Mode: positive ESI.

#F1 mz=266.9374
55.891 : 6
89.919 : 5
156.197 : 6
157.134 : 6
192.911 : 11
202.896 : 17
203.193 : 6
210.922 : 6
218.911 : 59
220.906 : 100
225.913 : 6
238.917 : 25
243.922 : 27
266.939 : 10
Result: Reads as inorganic or metal-containing ion. Retention time: 326 s.

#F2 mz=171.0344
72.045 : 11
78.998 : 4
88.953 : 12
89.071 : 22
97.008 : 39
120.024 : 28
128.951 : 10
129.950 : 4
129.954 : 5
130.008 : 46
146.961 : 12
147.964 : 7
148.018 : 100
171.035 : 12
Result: Formula: undetermined. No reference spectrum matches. Retention time: 281 s.

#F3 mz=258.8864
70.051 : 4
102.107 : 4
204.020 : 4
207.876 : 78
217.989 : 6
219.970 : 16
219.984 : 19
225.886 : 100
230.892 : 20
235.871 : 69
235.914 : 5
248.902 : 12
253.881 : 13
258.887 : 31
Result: Probably not a sample metabolite as such: iron adduct ion, Fe2C4H5NO5+. Retention time: 262 s.

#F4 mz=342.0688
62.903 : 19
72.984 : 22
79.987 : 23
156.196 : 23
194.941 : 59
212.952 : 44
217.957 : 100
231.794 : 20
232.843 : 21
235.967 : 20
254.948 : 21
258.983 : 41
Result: Reads as inorganic or metal-containing ion. Retention time: 340 s.

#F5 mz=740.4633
63.063 : 5
89.060 : 38 "C4H9O2+ (piece *CCOCCO)"
133.086 : 23 "C6H13O3+ (piece *CCOCCOCCO)"
177.113 : 9 "C8H17O4+ (piece *CCOCCOCCOCCO)"
177.865 : 5
215.990 : 100 "C7H4O8+•"
216.003 : 16
265.296 : 7
267.117 : 6 "C21H15+"
362.381 : 6
406.957 : 6
557.266 : 6
674.196 : 6
Result: Likely HO-PEG16-OH, OCCOCCOCCOCCOCCOCCOCCOCCOCCOCCOCCOCCOCCOCCOCCOCCO (C32H66O17, [M+NH4]+). Retention time: 265 s.
Chance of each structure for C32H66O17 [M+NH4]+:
- HO-PEG16-OH, OCCOCCOCCOCCOCCOCCOCCOCCOCCOCCOCCOCCOCCOCCOCCOCCO, p=71%
- not listed, p=29%

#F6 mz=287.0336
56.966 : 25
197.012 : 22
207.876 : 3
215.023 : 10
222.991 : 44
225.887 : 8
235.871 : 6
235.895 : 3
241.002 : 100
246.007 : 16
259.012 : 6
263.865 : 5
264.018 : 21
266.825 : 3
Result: Reads as metal adduct ion. Retention time: 263 s.

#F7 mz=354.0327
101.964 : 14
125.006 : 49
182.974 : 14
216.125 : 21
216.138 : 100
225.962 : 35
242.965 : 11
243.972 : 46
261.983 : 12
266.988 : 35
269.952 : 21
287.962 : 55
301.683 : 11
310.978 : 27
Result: Reads as inorganic or metal-containing ion. Retention time: 340 s.

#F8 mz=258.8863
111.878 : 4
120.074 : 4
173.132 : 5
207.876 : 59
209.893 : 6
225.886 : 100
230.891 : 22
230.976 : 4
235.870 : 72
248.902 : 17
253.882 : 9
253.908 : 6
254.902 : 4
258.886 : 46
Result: Probably not a sample metabolite as such: iron adduct ion, Fe2C4H5NO5+. Retention time: 328 s.

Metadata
Sample metadata: run type: blank; method: laboratory 8
Project: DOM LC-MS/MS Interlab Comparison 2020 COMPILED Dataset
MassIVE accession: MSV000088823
